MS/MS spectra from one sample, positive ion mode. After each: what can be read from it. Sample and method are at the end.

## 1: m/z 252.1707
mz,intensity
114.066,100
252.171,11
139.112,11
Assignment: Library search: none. Candidate ion formulas, none certain: C13H22N3O2+ (92% of fragment height). The first would be C13H21N3O2 as [M+H]+. If C13H22N3O2+: assigned ions: 139.112 C9H15O+, 114.066 C4H8N3O+. It comes off at 3.1 min.

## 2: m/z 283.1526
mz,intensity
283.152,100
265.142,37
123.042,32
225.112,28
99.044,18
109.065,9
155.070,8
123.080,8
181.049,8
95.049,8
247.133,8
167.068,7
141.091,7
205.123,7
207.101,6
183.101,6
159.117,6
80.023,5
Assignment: Tentative composition C14H20N4NaO+. This ion alone may not settle the call. Confidence 0.63. It comes off at 2.9 min.
Peaks:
  m/z 95.049 C6H7O+
  m/z 109.065 C7H9O+
  m/z 123.080 C8H11O+
  m/z 155.070 C9H10NNa+•
  m/z 159.117 C12H15+
  m/z 181.049 C10H8NNaO+•
  m/z 183.101 C11H14NNa+•
  m/z 225.112 C13H16NNaO+•
  m/z 265.142 C14H18N4Na+
  m/z 283.152 precursor

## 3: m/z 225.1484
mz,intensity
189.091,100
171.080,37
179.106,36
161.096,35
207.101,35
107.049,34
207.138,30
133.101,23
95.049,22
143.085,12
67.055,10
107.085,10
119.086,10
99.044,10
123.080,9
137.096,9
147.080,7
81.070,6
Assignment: C13H21O3+; most likely C13H20O3 as [M+H]+. No structure assigned. Confidence 0.75. It comes off at 3.2 min.
Peaks:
  m/z 67.055 C5H7+
  m/z 81.070 C6H9+
  m/z 95.049 C6H7O+
  m/z 99.044 C5H7O2+
  m/z 107.049 C7H7O+
  m/z 107.085 C8H11+
  m/z 119.086 C9H11+
  m/z 123.080 C8H11O+
  m/z 133.101 C10H13+
  m/z 137.096 C9H13O+
  m/z 143.085 C11H11+
  m/z 147.080 C10H11O+
  m/z 161.096 C11H13O+
  m/z 179.106 C11H15O2+
  m/z 207.138 C13H19O2+

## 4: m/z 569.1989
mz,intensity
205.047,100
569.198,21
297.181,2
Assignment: Tentative composition C28H34NaO11+. Confidence 0.71. It comes off at 3.0 min.
Peaks:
  m/z 205.047 C9H10NaO4+
  m/z 569.198 precursor

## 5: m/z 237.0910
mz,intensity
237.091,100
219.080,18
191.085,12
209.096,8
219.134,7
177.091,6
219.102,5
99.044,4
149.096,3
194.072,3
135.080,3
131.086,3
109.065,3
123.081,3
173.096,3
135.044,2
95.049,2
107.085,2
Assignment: Ion formula C16H13O2+; adduct and structure open. It comes off at 3.0 min.

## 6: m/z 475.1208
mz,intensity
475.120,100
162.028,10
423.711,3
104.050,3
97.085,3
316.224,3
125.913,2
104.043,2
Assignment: Tentative composition C21H24NaO11+. A better scan would help confirm this. It comes off at 3.0 min.

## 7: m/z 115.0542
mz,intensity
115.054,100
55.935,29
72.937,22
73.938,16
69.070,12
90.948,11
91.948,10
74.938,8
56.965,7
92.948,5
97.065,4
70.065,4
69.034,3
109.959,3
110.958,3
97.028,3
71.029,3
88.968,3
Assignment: Likely inorganic or metal-containing ion. Confidence 0.80. It comes off at 3.2 min.

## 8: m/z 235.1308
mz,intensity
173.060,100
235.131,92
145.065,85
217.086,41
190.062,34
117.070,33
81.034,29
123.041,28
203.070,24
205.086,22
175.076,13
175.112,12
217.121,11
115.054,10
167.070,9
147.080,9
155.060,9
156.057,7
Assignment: Tentative composition C12H20NaO3+. The call may need more than this one scan. It comes off at 3.2 min.

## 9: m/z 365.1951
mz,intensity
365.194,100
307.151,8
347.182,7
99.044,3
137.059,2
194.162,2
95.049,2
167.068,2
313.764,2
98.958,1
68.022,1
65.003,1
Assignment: Ion formula C20H29O6+; adduct and structure open. A better scan would help confirm this. It comes off at 3.1 min.

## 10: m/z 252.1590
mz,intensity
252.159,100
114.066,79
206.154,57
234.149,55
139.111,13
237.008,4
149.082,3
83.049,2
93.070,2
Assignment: Tentative composition C14H22NO3+. Confidence 0.74. It comes off at 3.1 min.
Peaks:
  m/z 139.111 C9H15O+
  m/z 206.154 C13H20NO+
  m/z 234.149 C14H20NO2+
  m/z 252.159 precursor

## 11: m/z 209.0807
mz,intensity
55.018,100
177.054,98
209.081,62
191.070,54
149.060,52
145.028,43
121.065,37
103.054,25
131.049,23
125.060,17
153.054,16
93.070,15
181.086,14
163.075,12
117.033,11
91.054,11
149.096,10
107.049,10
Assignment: [M+H]+ of C11H12O4, probably Sinapaldehyde, COc1cc(C=CC=O)cc(OC)c1O. Likely class: Phenols. Confidence 0.85. It comes off at 3.2 min.
Ranked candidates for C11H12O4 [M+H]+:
  Sinapaldehyde, COc1cc(C=CC=O)cc(OC)c1O: 0.85
  other: 0.15
Peaks:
  m/z 55.018 C3H3O+
  m/z 91.054 C7H7+ benzyl/tropylium
  m/z 93.070 C7H9+
  m/z 103.054 C8H7+
  m/z 107.049 C7H7O+
  m/z 117.033 C8H5O+
  m/z 121.065 C8H9O+
  m/z 125.060 C7H9O2+
  m/z 131.049 C9H7O+
  m/z 145.028 C9H5O2+
  m/z 149.060 C9H9O2+
  m/z 153.054 C8H9O3+ (*c1cc(OC)c(O)c(OC)c1)
  m/z 163.075 C10H11O2+
  m/z 177.054 C10H9O3+ feruloyl acylium
  m/z 181.086 C10H13O3+
  m/z 191.070 C11H11O3+
  m/z 209.081 precursor

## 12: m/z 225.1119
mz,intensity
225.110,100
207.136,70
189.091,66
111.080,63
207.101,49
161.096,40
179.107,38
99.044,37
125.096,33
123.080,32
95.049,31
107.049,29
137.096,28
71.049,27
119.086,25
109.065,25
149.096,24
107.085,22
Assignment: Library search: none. No confident formula. Neutral losses: H2O to 207.101, 2 H2O to 189.091, CH2O2 to 179.107, CH2O2 + H2O to 161.096. Fragments with one fitting formula: 149.096 C10H13O+, 137.096 C9H13O+, 125.096 C8H13O+, 123.080 C8H11O+, 119.086 C9H11+, 111.080 C7H11O+, 109.065 C7H9O+, 107.085 C8H11+, 107.049 C7H7O+, 99.044 C5H7O2+, 95.049 C6H7O+, 71.049 C4H7O+. It comes off at 2.9 min.

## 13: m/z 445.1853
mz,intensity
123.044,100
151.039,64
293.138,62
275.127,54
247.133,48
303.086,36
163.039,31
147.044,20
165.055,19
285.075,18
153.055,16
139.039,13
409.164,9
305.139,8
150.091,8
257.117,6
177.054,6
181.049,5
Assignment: C24H29O8+; most likely C24H28O8 as [M+H]+. No structure assigned. Likely class: Flavonoids. Confidence 0.72. It comes off at 3.0 min.
Peaks:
  m/z 123.044 C7H7O2+
  m/z 139.039 C7H7O3+
  m/z 147.044 C9H7O2+
  m/z 151.039 C8H7O3+
  m/z 153.055 C8H9O3+
  m/z 163.039 C9H7O3+
  m/z 165.055 C9H9O3+
  m/z 177.054 C10H9O3+
  m/z 181.049 C9H9O4+
  m/z 247.133 C15H19O3+
  m/z 257.117 C16H17O3+
  m/z 275.127 C16H19O4+
  m/z 285.075 C16H13O5+
  m/z 293.138 C16H21O5+
  m/z 303.086 C16H15O6+
  m/z 305.139 C17H21O5+
  m/z 409.164 C24H25O6+

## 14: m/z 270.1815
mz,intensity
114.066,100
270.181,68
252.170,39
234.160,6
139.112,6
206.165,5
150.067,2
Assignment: C13H24N3O3+; most likely C13H23N3O3 as [M+H]+. No structure assigned. Confidence 0.79. It comes off at 2.9 min.
Peaks:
  m/z 114.066 C4H8N3O+
  m/z 139.112 C9H15O+
  m/z 206.165 C12H20N3+
  m/z 234.160 C13H20N3O+
  m/z 252.170 C13H22N3O2+
  m/z 270.181 precursor

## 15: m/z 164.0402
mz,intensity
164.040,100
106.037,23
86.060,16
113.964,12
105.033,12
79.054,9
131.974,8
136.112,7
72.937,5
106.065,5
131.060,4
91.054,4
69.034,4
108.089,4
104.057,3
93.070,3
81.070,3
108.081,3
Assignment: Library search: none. No confident formula. Fragments with one fitting formula: 131.060 C8H7N2+, 91.054 C7H7+. Commonly read as 91.054 (benzyl or tropylium), though other structures fit. It comes off at 3.0 min.

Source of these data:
Source given for the study: environmental samples
MS platform: Q Exactive
Preparation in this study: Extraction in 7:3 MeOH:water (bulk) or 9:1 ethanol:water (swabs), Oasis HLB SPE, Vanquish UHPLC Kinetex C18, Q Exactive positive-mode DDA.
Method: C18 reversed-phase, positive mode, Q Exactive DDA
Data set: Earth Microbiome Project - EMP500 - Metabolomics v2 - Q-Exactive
